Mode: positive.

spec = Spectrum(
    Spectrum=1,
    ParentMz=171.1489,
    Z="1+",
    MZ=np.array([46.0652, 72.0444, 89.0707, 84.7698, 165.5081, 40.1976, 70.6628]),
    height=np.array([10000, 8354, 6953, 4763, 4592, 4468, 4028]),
    ion=["C2H8N+ (loss of C7H11NO)", "C3H6NO+ (loss of C6H13N)", "C3H9N2O+ (loss of C6H10)", "", "", "", ""]
)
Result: 3-Cyclohexyl-1,1-dimethylurea, CN(C)C(=O)NC1CCCCC1 or a close isomer (C9H18N2O, [M+H]+). Likely class: Organic carbonic acids and derivatives. Observed at 26 s. Energy setting: 50.
Ranked candidates for C9H18N2O [M+H]+: 3-Cyclohexyl-1,1-dimethylurea, CN(C)C(=O)NC1CCCCC1, p=0.45; none of these, p=0.55

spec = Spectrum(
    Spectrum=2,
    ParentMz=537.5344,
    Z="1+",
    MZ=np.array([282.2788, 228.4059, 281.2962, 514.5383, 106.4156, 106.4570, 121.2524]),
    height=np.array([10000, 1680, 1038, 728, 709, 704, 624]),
    ion=["C18H36NO+", "", "", "", "", "", ""]
)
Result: [M+H]+ of C34H68N2O2; a weak lead is N-[2-(hexadecanoylamino)ethyl]hexadecanamide, CCCCCCCCCCCCCCCC(=O)NCCNC(=O)CCCCCCCCCCCCCCC or something close to it. Likely class: Fatty Acyls. Observed at 26 s. Energy setting: 50.
Ranked candidates for C34H68N2O2 [M+H]+: N-[2-(hexadecanoylamino)ethyl]hexadecanamide, CCCCCCCCCCCCCCCC(=O)NCCNC(=O)CCCCCCCCCCCCCCC, p=0.53; 2-hexyl-N-[2-(2-hexyldecanoylamino)ethyl]decanamide, CCCCCCCCC(CCCCCC)C(=O)NCCNC(=O)C(CCCCCC)CCCCCCCC, p=0.07; none of these, p=0.40

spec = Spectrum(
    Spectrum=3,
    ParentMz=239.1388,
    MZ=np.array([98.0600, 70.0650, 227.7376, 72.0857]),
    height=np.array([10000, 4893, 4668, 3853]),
    ion=["C5H8NO+ (loss of C7H11NO2)", "C4H8N+ (loss of C8H11NO3)", "", ""]
)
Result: Best ion formula, uncertain: C12H19N2O3+. Observed at 26 s. Energy setting: 50.

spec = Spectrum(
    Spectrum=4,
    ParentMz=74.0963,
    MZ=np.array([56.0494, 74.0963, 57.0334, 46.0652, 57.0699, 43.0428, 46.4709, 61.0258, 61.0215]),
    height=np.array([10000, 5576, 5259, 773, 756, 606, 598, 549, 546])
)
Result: Best ion formula, uncertain: C4H12N+. The spectrum may be mixed. Observed at 26 s. Energy setting: 50.

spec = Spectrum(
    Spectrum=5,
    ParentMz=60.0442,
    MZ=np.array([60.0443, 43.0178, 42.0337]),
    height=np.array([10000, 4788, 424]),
    ion=["C2H6NO+ (precursor)", "C2H3O+ (loss of NH3)", "C2H4N+ (loss of H2O)"]
)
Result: Composition C2H6NO+; not identified further. Likely class: Carboximidic acids and derivatives. Observed at 27 s. Energy setting: 50.

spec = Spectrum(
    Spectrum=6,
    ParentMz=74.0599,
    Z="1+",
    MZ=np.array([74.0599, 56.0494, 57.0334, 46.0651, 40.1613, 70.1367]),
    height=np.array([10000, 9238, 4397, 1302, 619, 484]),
    ion=["C3H8NO+ (precursor)", "C3H6N+ (loss of H2O)", "C3H5O+ (loss of NH3)", "C2H8N+ (loss of CO)", "", ""]
)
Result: C3H8NO+; most likely C3H7NO as [M+H]+. No structure assigned. Observed at 27 s. Energy setting: 50.
Ranked candidates for C3H7NO [M+H]+: Aminoacetone, CC(=O)CN, p=0.39; Propanamide, CCC(N)=O, p=0.09; 2-aminoprop-2-en-1-ol, C=C(N)CO, p=0.03; none of these, p=0.49

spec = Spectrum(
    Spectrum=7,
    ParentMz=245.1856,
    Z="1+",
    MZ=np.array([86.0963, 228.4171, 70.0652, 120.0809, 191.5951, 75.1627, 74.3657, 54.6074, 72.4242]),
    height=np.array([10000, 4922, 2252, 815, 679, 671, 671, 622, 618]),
    ion=["C5H12N+ (loss of C7H13NO3)", "", "C4H8N+ (loss of C8H17NO3)", "C8H10N+ (loss of C4H15NO3)", "", "", "", "", ""]
)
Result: [M+H]+ of C12H24N2O3; a weak lead is H-Leu-Ile-OH, CCC(C)C(NC(=O)C(N)CC(C)C)C(=O)O or something close to it. Likely class: Carboxylic acids and derivatives. Observed at 27 s. Energy setting: 50.

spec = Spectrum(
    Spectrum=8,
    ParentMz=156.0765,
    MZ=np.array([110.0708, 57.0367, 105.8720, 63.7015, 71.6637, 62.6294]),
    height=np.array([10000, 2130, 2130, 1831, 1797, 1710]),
    ion=["C5H8N3+ (loss of CH2O2)", "", "", "", "", ""]
)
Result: C6H10N3O2+; most likely C6H9N3O2 as [M+H]+. No structure assigned. The spectrum may be mixed. Observed at 27 s. Energy setting: 50.
Ranked candidates for C6H9N3O2 [M+H]+: histidine, NC(Cc1c[nH]cn1)C(=O)O, p=0.37; none of these, p=0.63

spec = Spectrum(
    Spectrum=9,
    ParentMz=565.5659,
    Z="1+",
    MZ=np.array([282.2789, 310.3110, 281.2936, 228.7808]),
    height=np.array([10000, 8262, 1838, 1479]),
    ion=["C18H36NO+", "C20H40NO+", "", ""]
)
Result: [M+H]+ of C36H72N2O2; a weak lead is N-[2-(hexadecanoylamino)ethyl]octadecanamide, CCCCCCCCCCCCCCCCCC(=O)NCCNC(=O)CCCCCCCCCCCCCCC or something close to it. Observed at 27 s. Energy setting: 50.
Ranked candidates for C36H72N2O2 [M+H]+: N-[2-(hexadecanoylamino)ethyl]octadecanamide, CCCCCCCCCCCCCCCCCC(=O)NCCNC(=O)CCCCCCCCCCCCCCC, p=0.37; none of these, p=0.63

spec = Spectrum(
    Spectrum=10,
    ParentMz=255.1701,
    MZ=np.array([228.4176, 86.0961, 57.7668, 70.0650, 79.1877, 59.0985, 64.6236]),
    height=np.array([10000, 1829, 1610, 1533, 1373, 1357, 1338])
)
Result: Best ion formula, uncertain: C13H23N2O3+. Some main peaks are unassigned, so the spectrum may be mixed. Observed at 27 s. Energy setting: 50.

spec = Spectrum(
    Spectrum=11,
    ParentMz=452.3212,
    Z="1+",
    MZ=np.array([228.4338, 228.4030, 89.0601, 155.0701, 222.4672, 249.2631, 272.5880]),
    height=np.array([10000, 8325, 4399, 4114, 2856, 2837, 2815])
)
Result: Composition C22H46NO8+; not identified further. A better scan would help confirm this. Some main peaks are unassigned, so the spectrum may be mixed. Observed at 28 s. Energy setting: 50.

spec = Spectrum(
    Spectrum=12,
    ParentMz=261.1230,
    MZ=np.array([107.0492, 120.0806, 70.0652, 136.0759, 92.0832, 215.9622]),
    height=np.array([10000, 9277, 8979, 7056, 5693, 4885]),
    ion=["C7H7O+ (loss of C7H10N2O2)", "C8H10N+ (loss of C6H7NO3)", "C4H8N+ (loss of C10H9NO3)", "C8H10NO+ (loss of C6H7NO2)", "", ""]
)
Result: [M+H]+ of C14H16N2O3; a weak lead is cyclo(tyrosyl-prolyl), O=C1NC(Cc2ccc(O)cc2)C(=O)N2CCCC12 or something close to it. Likely class: Carboxylic acids and derivatives. Observed at 28 s. Energy setting: 50.
Ranked candidates for C14H16N2O3 [M+H]+: cyclo(tyrosyl-prolyl), O=C1NC(Cc2ccc(O)cc2)C(=O)N2CCCC12, p=0.68; none of these, p=0.32

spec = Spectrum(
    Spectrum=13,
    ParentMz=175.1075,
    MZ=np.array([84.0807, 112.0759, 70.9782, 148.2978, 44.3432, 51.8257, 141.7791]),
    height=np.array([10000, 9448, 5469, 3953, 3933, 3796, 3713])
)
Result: C7H15N2O3+; most likely C7H14N2O3 as [M+H]+. No structure assigned. Some main peaks are unassigned, so the spectrum may be mixed. Observed at 28 s. Energy setting: 50.

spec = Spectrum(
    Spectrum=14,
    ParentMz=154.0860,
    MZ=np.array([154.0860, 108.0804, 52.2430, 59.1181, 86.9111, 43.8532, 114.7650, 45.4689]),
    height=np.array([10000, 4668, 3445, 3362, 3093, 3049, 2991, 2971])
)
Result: Composition C8H12NO2+; not identified further. Some main peaks are unassigned, so the spectrum may be mixed. Observed at 28 s. Energy setting: 50.

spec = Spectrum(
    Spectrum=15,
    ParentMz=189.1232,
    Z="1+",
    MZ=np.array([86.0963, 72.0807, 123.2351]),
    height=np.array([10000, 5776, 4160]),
    ion=["C5H12N+ (loss of C3H5NO3)", "C4H10N+ (loss of C4H7NO3)", ""]
)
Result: C8H17N2O3+; most likely C8H16N2O3 as [M+H]+. No structure assigned. Likely class: Carboxylic acids and derivatives. Observed at 29 s. Energy setting: 50.

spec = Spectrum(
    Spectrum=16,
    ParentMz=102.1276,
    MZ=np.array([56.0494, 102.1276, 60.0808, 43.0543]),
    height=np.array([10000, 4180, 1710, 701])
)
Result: C6H16N+; most likely C6H15N as [M+H]+. No structure assigned. The spectrum may be mixed. Observed at 29 s. Energy setting: 50.

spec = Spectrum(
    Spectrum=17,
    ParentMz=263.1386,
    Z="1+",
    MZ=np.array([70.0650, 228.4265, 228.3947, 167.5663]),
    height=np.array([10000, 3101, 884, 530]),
    ion=["C4H8N+ (loss of C10H11NO3)", "", "", ""]
)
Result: C14H19N2O3+; most likely C14H18N2O3 as [M+H]+. No structure assigned. A better scan would help confirm this. Observed at 29 s. Energy setting: 50.
Ranked candidates for C14H18N2O3 [M+H]+: Prolylyphenylalanine, O=C(O)C(Cc1ccccc1)NC(=O)C1CCCN1, p=0.29; none of these, p=0.71

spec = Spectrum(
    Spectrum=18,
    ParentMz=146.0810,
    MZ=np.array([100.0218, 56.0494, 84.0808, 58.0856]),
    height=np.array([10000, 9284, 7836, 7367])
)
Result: C6H12NO3+; most likely C6H11NO3 as [M+H]+. No structure assigned. Observed at 29 s. Energy setting: 50.

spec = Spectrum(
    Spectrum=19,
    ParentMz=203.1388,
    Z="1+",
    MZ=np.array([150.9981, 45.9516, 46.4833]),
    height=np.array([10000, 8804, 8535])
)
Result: Composition C9H19N2O3+; not identified further. A better scan would help confirm this. Some main peaks are unassigned, so the spectrum may be mixed. Observed at 30 s. Energy setting: 50.

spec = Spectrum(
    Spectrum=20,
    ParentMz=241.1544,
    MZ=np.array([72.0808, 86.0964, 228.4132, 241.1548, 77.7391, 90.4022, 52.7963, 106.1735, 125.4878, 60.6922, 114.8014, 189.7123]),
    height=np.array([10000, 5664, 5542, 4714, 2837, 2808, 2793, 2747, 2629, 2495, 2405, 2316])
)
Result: C12H21N2O3+; most likely C12H20N2O3 as [M+H]+. No structure assigned. Some main peaks are unassigned, so the spectrum may be mixed. Observed at 30 s. Energy setting: 50.

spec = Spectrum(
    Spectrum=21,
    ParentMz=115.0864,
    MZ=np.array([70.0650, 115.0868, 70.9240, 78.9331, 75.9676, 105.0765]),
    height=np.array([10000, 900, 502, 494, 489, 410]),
    ion=["C4H8N+ (loss of CH3NO)", "C5H11N2O+ (precursor)", "", "", "", ""]
)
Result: C5H11N2O+; most likely C5H10N2O as [M+H]+. No structure assigned. Observed at 30 s. Energy setting: 50.
Ranked candidates for C5H10N2O [M+H]+: prolinamide, NC(=O)C1CCCN1, p=0.30; 3-aminopiperidin-2-one, NC1CCCNC1=O, p=0.04; none of these, p=0.66

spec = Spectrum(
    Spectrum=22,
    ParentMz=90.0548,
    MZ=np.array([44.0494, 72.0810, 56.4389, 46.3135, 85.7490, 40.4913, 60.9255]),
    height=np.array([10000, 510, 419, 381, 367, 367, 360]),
    ion=["C2H6N+ (loss of CH2O2)", "", "", "", "", "", ""]
)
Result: [M+H]+ of C3H7NO2; best candidate, uncertain: Alanine, CC(N)C(=O)O. Likely class: Carboxylic acids and derivatives. A better scan would help confirm this. Observed at 31 s. Energy setting: 50.
Ranked candidates for C3H7NO2 [M+H]+: Alanine, CC(N)C(=O)O, p=0.53; Sarcosine, CNCC(=O)O, p=0.13; none of these, p=0.34

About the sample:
Source: Escherichia coli
MS platform: Thermo Orbitrap Exploris 240
This injection: strain: clinical isolate; material: culture supernatant; time: 2 h; treatment: untreated growth control; timepoint: 2h; sample source: E coli bacteria medium supernatant
Project: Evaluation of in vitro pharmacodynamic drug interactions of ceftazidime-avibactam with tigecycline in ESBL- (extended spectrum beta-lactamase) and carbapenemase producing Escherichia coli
